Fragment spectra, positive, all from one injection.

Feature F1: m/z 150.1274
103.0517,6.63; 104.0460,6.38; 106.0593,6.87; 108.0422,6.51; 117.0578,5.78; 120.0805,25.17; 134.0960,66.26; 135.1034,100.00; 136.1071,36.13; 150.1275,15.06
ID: Tentative composition C10H16N+. A better scan would help confirm this. Elutes at 61 s.
Peaks: 120.0805 C8H10N+ loss of C2H6; 134.0960 C9H12N+ loss of CH4; 150.1275 precursor

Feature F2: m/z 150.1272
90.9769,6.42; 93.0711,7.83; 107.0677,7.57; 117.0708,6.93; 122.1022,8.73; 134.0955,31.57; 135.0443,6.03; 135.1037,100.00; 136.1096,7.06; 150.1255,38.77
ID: Tentative composition C10H16N+. A better scan would help confirm this. Elutes at 62 s.
Peaks: 93.0711 C7H9+ loss of C3H7N; 134.0955 C9H12N+ loss of CH4

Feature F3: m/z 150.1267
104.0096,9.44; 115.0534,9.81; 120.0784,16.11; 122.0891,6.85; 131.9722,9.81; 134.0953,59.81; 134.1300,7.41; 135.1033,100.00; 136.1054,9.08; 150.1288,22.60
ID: Ion formula C10H16N+; adduct and structure open. Likely class: Pyridines and derivatives. A better scan would help confirm this. Elutes at 128 s.
Peaks: 134.0953 C9H12N+ loss of CH4; 150.1288 precursor

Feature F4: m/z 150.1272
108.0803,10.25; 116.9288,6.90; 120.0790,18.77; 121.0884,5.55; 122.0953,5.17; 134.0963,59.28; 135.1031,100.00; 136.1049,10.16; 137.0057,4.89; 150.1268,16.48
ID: Tentative composition C10H16N+. Elutes at 162 s.
Peaks: 108.0803 C7H10N+ loss of C3H6; 120.0790 C8H10N+ loss of C2H6; 122.0953 C8H12N+ loss of C2H4; 134.0963 C9H12N+ loss of CH4; 150.1268 precursor

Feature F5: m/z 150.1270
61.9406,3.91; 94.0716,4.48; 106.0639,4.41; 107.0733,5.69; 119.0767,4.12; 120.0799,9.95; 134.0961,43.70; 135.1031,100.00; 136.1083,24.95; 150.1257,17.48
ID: Tentative composition C10H16N+. A better scan would help confirm this. Elutes at 195 s.
Peaks: 106.0639 C7H8N+ loss of C3H8; 120.0799 C8H10N+ loss of C2H6; 134.0961 C9H12N+ loss of CH4

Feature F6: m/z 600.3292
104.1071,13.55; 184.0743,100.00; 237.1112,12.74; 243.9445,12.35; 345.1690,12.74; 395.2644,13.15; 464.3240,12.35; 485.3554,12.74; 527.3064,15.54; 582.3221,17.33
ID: Tentative composition C30H51NO9P+. Elutes at 300 s.
Peaks: 104.1071 C5H14NO+; 237.1112 C13H17O4+; 582.3221 C30H49NO8P+ loss of H2O

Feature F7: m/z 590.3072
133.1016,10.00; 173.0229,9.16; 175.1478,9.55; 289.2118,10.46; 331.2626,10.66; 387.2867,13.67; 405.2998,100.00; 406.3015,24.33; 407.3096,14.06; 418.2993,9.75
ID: Tentative composition C28H49NO10P+. Likely class: Glycerophospholipids. Elutes at 327 s.
Peaks: 133.1016 C10H13+; 175.1478 C13H19+; 331.2626 C22H35O2+; 387.2867 C25H39O3+; 405.2998 C25H41O4+

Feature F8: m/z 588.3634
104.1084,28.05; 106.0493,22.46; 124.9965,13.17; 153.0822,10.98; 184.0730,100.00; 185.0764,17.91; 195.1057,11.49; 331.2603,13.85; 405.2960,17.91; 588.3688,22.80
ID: A weak lead: PC 22:3, C30H54NO8P, [M+H]+. Elutes at 334 s.
Peaks: 104.1084 C5H14NO+; 106.0493 C3H8NO3+; 184.0730 C5H15NO4P+; 331.2603 C22H35O2+; 588.3688 precursor

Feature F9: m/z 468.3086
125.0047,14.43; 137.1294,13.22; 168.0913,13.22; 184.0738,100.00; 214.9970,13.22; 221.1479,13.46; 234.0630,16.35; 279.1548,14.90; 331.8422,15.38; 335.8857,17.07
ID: Tentative composition C22H47NO7P+. Elutes at 338 s.

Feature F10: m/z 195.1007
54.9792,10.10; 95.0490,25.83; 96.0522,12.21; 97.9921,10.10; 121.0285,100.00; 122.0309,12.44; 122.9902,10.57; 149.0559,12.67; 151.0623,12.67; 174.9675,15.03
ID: Ion C11H15O3+, likely [M+H]+ of C11H14O3; structure open. Elutes at 340 s.
Peaks: 95.0490 C6H7O+; 121.0285 C7H5O2+ loss of C4H10O

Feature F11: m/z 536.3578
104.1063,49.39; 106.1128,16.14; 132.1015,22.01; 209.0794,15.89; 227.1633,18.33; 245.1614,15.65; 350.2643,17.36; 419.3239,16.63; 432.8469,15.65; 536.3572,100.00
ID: Tentative composition C30H50NO7+. A better scan would help confirm this. Elutes at 358 s.

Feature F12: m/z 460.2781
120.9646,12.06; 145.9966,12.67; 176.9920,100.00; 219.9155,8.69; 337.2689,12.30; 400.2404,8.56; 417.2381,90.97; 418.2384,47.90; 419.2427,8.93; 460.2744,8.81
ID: Likely the lipid LPE O-16:1 (C21H44NO6P, [M+Na]+). Elutes at 383 s.
Peaks: 145.9966 C2H6NNaO3P+; 176.9920 C3H7NaO5P+; 337.2689 C19H38NaO3+; 417.2381 C19H39NaO6P+ loss of C2H5N; 460.2744 precursor

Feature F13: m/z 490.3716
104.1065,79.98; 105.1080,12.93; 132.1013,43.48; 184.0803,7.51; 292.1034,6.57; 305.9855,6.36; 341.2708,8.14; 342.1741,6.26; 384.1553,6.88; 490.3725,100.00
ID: Tentatively LDGCC 16:0, CCCCCCCCCCCCCCCC(=O)OCC(O)COC(OCC[N+](C)(C)C)C(=O)[O-] or a related isomer (C26H51NO7, [M+H]+). Elutes at 384 s.
Peaks: 104.1065 C5H14NO+; 132.1013 C6H14NO2+; 184.0803 C5H14NO6+; 341.2708 C20H37O4+; 490.3725 precursor
Candidates, with the chance of each: LDGCC 16:0, CCCCCCCCCCCCCCCC(=O)OCC(O)COC(OCC[N+](C)(C)C)C(=O)O as [M]+: 8%; LDGCC 16:0, CCCCCCCCCCCCCCCC(=O)OCC(O)COC(OCC[N+](C)(C)C)C(=O)[O-] as [M+H]+: 8%; none of these: 84%

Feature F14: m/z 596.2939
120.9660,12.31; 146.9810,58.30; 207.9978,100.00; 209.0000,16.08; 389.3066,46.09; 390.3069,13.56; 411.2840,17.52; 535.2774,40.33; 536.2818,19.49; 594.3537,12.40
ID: Tentative composition C28H48NNaO9P+. A better scan would help confirm this. Elutes at 384 s.
Peaks: 146.9810 C2H5NaO4P+; 207.9978 C3H8NNaO6P+; 535.2774 C27H45NaO7P+ loss of CH3NO2

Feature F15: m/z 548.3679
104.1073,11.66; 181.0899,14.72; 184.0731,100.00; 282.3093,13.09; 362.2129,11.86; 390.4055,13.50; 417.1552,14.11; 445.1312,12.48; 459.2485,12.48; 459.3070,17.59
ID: A weak lead: LPC 20:2, C28H54NO7P, [M+H]+. A better scan would help confirm this. Elutes at 394 s.
Peaks: 104.1073 C5H14NO+; 184.0731 C5H15NO4P+; 390.4055 C27H52N+; 459.3070 C28H44O3P+ loss of H11NO4

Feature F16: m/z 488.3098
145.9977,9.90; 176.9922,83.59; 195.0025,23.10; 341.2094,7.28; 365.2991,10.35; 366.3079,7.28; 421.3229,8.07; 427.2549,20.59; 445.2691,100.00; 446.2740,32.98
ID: A weak lead: LPE O-18:1, C23H48NO6P, [M+Na]+. Elutes at 417 s.
Peaks: 145.9977 C2H6NNaO3P+; 176.9922 C3H7NaO5P+; 195.0025 C3H9NaO6P+; 365.2991 C21H42NaO3+; 427.2549 C21H41NaO5P+ loss of C2H7NO; 445.2691 C21H43NaO6P+ loss of C2H5N

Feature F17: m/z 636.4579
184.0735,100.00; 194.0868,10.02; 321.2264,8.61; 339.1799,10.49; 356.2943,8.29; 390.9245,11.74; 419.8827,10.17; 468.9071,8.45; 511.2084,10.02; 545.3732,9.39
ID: Likely the lipid PC 25:0 (C33H66NO8P, [M+H]+). Elutes at 426 s.

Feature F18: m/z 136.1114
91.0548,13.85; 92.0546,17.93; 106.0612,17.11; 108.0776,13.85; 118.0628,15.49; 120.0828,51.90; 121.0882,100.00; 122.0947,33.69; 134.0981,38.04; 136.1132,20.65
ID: Ion formula C9H14N+; adduct and structure open. Elutes at 451 s.

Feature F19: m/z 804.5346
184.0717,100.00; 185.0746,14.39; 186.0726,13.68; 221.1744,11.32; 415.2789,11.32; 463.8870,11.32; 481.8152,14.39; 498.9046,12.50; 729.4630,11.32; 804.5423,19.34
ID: Tentative composition C42H79NO11P+. Elutes at 500 s.
Peaks: 184.0717 C5H15NO4P+; 221.1744 C11H25O4+; 729.4630 C39H70O10P+ loss of C3H9NO; 804.5423 precursor

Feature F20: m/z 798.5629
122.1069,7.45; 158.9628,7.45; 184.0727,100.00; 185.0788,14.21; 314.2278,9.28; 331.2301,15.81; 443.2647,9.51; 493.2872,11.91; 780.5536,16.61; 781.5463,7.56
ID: Ion C44H81NO9P+, likely [M+H]+ of C44H80NO9P; structure open. Likely class: Glycerophospholipids. Elutes at 508 s.
Peaks: 184.0727 C5H15NO4P+; 493.2872 C24H46O8P+; 780.5536 C44H79NO8P+ loss of H2O; 781.5463 C44H78O9P+ loss of NH3

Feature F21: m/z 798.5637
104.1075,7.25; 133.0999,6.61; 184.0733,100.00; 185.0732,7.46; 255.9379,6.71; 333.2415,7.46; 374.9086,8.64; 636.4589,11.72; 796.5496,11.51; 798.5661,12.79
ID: Likely the lipid PC 36:4;O (C44H80NO9P, [M+H]+). Elutes at 512 s.
Peaks: 104.1075 C5H14NO+; 133.0999 C10H13+; 184.0733 C5H15NO4P+; 333.2415 C21H33O3+; 636.4589 C33H67NO8P+; 798.5661 precursor

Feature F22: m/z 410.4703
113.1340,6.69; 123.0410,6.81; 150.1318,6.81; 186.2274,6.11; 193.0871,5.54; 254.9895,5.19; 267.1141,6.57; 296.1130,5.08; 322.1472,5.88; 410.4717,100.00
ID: Tentative composition C28H60N+. A better scan would help confirm this. Elutes at 517 s.

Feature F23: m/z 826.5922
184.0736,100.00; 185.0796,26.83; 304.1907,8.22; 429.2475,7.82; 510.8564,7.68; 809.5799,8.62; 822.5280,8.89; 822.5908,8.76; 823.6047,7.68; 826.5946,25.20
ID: Tentative composition C46H85NO9P+. Elutes at 528 s.
Peaks: 304.1907 C18H26NO3+

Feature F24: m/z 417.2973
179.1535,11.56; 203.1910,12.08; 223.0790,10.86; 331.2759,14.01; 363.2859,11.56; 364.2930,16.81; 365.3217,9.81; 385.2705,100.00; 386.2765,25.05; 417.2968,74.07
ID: Ion C24H42NaO4+, likely [M+Na]+ of C24H42O4; structure open. A better scan would help confirm this. Elutes at 542 s.
Peaks: 385.2705 C23H38NaO3+ loss of CH4O; 417.2968 precursor

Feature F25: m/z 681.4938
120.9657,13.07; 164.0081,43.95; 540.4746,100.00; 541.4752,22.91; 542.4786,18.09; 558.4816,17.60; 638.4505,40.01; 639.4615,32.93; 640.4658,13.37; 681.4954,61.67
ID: A weak lead: PE-Cer 34:2;O2, C36H71N2O6P, [M+Na]+. Elutes at 545 s.
Peaks: 164.0081 C2H8NNaO4P+; 540.4746 C34H63NNaO2+; 638.4505 C34H66NNaO6P+ loss of C2H5N; 681.4954 precursor

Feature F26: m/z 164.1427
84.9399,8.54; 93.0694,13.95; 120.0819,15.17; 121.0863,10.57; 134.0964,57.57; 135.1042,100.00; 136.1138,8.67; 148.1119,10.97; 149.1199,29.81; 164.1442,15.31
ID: Ion C11H18N+, likely [M+H]+ of C11H17N; structure open. Elutes at 554 s.
Peaks: 93.0694 C7H9+ loss of C4H9N; 120.0819 C8H10N+ loss of C3H8; 134.0964 C9H12N+ loss of C2H6; 136.1138 C9H14N+ loss of C2H4; 148.1119 C10H14N+ loss of CH4; 164.1442 precursor

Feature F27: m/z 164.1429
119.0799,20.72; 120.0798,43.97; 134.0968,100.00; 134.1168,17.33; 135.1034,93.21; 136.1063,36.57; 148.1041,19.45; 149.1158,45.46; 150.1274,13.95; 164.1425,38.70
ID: Ion C11H18N+, likely [M+H]+ of C11H17N; structure open. Likely class: Pyridines and derivatives. A better scan would help confirm this. Elutes at 555 s.
Peaks: 120.0798 C8H10N+ loss of C3H8; 134.0968 C9H12N+ loss of C2H6; 150.1274 C10H16N+ loss of CH2; 164.1425 precursor

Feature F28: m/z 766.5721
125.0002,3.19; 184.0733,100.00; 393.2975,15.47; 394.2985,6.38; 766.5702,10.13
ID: Tentative composition C44H81NO7P+. A better scan would help confirm this. Elutes at 557 s.
Peaks: 184.0733 C5H15NO4P+; 393.2975 C24H41O4+; 766.5702 precursor

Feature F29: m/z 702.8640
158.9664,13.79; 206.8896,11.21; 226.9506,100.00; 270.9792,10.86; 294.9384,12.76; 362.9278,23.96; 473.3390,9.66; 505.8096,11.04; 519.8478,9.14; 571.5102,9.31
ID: Probably not a sample metabolite as such: salt cluster ion, C7H14O21P2Na9+. A better scan would help confirm this. Elutes at 584 s.

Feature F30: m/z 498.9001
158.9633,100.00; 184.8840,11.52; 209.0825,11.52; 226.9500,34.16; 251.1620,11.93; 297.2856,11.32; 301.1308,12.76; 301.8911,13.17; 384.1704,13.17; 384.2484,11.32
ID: Reads as inorganic or metal-containing ion. A better scan would help confirm this. Elutes at 597 s.

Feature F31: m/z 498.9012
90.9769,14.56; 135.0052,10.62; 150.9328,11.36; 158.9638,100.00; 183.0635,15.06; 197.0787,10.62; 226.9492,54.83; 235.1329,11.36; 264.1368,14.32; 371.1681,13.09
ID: Reads as inorganic or metal-containing ion. A better scan would help confirm this. Elutes at 599 s.

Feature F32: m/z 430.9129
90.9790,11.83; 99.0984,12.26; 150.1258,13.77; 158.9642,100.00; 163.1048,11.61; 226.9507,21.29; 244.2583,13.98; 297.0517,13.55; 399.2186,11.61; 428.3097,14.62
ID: Reads as inorganic or metal-containing ion. A better scan would help confirm this. Elutes at 605 s.

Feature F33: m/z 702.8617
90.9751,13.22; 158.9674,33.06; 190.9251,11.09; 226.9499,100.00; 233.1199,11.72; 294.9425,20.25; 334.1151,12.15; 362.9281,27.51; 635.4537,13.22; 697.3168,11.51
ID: Probably not a sample metabolite as such: salt cluster ion, C7H14O21P2Na9+. A better scan would help confirm this. Elutes at 607 s.

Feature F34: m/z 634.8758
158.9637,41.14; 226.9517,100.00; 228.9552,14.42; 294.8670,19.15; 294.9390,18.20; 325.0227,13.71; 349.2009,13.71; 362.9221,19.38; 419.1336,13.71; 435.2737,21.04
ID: Reads as inorganic or metal-containing ion. A better scan would help confirm this. Elutes at 611 s.

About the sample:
Organism: Acropora yongei
Acquired on: maXis
Preparation in this study: Coral tissue extracted in 70% methanol, amitriptyline standard added, methanol blanks on 96-well plates; UPLC C18 with maXis Q-TOF, positive ESI, data-dependent MS/MS.
Method: C18 UPLC, positive ESI, maXis Q-TOF
Material: coral tissue extract
Extract: 70% methanol
Data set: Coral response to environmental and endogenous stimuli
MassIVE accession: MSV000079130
